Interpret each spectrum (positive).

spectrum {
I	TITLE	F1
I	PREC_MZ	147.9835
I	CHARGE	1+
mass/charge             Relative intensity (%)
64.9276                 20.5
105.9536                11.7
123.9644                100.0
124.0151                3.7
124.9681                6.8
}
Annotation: Likely inorganic or metal-containing ion. Confidence 0.80. RT 2.1 min.

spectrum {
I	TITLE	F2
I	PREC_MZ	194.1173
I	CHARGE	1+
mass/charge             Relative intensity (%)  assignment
58.0656                 18.8                    C3H8N+
59.0733                 0.7
70.9422                 1.0
70.9581                 0.7
71.9406                 4.7
71.9521                 10.5
88.9524                 0.6
107.0491                3.0                     C7H7O+
111.9683                9.7
112.9667                14.7
112.9784                4.2
129.9793                5.0
130.9667                1.9
130.9772                6.4
130.9888                5.1
135.0440                59.4                    C8H7O2+
135.1157                0.7
136.0474                2.8
138.0664                0.8
148.9769                1.0
149.0598                0.7
194.1175                100.0                   C11H16NO2+ precursor
}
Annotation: Ion C11H16NO2+, likely [M]+ of C11H16NO2; structure open. Confidence 0.74. RT 2.1 min.
Possible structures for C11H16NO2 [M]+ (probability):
- 0.33 (4-carboxyphenyl)methyl-trimethylazanium, C[N+](C)(C)Cc1ccc(C(=O)O)cc1
- 0.67 not listed

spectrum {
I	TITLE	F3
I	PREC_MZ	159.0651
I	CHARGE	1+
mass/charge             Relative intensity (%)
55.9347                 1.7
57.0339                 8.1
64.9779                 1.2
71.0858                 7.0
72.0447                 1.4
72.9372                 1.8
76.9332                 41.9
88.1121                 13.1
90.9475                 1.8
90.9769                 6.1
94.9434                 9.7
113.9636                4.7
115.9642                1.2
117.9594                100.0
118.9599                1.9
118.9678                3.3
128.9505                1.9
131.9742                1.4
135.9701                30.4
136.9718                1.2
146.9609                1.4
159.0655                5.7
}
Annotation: Likely inorganic or metal-containing ion. Confidence 0.80. RT 2.1 min.

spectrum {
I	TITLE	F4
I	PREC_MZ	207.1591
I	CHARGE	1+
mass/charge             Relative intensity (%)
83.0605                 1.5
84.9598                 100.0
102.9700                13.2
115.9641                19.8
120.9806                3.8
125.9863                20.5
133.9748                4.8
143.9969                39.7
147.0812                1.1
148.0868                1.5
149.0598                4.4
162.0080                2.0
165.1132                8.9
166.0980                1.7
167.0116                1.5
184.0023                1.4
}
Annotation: Ion formula probably C10H23O4+. This scan alone may not settle the call. Much of the strong signal is not assigned to this ion. RT 2.1 min.

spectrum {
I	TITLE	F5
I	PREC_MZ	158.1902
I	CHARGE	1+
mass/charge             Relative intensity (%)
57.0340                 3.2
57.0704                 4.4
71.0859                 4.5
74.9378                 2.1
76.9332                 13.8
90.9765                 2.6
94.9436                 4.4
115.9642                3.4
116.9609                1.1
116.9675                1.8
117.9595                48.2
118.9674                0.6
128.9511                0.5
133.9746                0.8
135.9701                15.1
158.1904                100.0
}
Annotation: Ion formula probably C10H24N+. RT 2.1 min.

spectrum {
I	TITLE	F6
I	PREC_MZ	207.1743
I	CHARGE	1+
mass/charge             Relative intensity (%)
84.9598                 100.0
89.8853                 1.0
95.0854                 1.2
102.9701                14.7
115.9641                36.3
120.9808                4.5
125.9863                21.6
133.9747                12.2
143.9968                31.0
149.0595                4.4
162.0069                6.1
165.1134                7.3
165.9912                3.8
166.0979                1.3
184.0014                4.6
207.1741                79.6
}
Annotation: Ion formula probably C14H23O+. This spectrum alone may not be enough to confirm it. Much of the strong signal is not assigned to this ion. RT 2.1 min.

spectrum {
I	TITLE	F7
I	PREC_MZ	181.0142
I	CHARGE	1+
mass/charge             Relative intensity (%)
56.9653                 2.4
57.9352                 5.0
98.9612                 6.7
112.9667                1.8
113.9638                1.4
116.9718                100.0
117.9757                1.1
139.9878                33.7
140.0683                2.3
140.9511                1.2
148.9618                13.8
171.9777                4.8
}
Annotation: Likely inorganic or metal-containing ion. Confidence 0.80. RT 2.1 min.

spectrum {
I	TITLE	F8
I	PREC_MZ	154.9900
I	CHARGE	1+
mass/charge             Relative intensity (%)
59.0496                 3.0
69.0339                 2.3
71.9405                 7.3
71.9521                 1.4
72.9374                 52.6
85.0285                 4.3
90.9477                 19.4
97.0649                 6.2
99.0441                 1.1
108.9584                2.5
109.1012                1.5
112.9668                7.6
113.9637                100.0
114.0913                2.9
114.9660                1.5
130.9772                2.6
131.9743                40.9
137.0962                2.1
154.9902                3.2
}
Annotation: Likely inorganic or metal-containing ion. Confidence 0.80. RT 2.2 min.

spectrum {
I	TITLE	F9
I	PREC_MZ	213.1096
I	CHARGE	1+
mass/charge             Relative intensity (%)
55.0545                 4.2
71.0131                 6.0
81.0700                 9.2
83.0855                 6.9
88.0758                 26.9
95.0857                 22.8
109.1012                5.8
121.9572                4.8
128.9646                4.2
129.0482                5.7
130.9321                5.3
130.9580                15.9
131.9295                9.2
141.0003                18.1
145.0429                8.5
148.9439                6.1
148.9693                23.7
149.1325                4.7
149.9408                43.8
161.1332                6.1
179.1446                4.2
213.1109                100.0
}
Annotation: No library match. Formula: undetermined. RT 2.2 min.

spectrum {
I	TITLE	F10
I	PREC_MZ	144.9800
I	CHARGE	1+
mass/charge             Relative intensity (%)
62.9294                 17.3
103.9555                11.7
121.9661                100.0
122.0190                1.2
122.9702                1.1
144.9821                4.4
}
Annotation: Likely inorganic or metal-containing ion. This scan alone may not settle the call. Confidence 0.78. RT 2.2 min.

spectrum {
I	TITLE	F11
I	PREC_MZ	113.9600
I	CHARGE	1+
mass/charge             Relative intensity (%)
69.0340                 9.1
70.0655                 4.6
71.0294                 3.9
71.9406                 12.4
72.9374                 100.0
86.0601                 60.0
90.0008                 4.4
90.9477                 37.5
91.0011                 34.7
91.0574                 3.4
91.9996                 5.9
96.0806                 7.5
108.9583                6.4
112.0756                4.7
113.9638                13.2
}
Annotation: Likely inorganic or metal-containing ion. This scan alone may not settle the call. Confidence 0.77. RT 2.2 min.

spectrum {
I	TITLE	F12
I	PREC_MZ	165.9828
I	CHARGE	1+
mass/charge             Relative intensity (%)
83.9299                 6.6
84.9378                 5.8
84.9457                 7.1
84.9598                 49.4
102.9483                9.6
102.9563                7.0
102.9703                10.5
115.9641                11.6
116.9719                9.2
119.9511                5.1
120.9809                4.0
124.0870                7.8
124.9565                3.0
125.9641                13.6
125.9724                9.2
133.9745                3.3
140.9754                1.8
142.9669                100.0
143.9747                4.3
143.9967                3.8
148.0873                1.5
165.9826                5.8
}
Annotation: Likely inorganic or metal-containing ion. Confidence 0.80. RT 2.2 min.

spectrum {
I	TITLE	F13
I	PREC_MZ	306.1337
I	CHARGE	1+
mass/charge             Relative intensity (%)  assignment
55.0548                 12.8                    C4H7+
57.0703                 2.6
69.0703                 10.4                    C5H9+
71.0855                 2.9
83.0857                 31.8                    C6H11+
90.9766                 34.6
97.1012                 11.7                    C7H13+
99.0096                 2.2
146.1891                2.4
167.9936                100.0                   C7H6NS2+
168.9966                2.1
242.8728                3.2
260.8848                5.5
306.1341                30.5                    C17H24NS2+ precursor
}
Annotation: Ion formula probably C17H24NS2+. Confidence 0.51. RT 2.3 min.

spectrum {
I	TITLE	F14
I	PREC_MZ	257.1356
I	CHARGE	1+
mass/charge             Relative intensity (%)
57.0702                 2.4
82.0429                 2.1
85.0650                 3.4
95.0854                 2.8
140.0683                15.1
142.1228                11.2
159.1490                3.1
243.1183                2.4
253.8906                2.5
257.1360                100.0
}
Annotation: Ion formula C11H22NaO5+; adduct and structure open. This ion alone may not settle the call. RT 2.3 min.

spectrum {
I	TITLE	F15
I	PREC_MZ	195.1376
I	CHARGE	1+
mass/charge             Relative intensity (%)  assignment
57.0703                 54.2                    C4H9+
67.0546                 7.1                     C5H7+
71.9405                 11.9
72.9374                 15.5
93.0699                 10.8                    C7H9+
95.0854                 28.6                    C7H11+
107.0855                14.6                    C8H11+
109.1012                84.7                    C8H13+
111.0804                39.3                    C7H11O+
112.9667                48.1
113.9636                100.0
123.1167                9.9                     C9H15+
125.0961                28.4                    C8H13O+
130.9771                15.2
131.9742                47.7
135.0439                11.5
139.0752                24.1                    C8H11O2+
149.1325                44.4                    C11H17+
151.1481                15.0                    C11H19+
153.0910                7.2                     C9H13O2+
167.1430                35.0                    C11H19O+
195.1380                21.7                    C12H19O2+ precursor
}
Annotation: Ion C12H19O2+, likely [M+H]+ of C12H18O2; structure open. Confidence 0.72. RT 2.3 min.

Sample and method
Instrument: Q Exactive
Study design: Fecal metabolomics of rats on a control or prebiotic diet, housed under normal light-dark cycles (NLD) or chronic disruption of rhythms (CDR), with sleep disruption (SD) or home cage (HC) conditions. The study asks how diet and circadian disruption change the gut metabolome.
Run type: blank
Study: ONR Primary - Rat - fecal
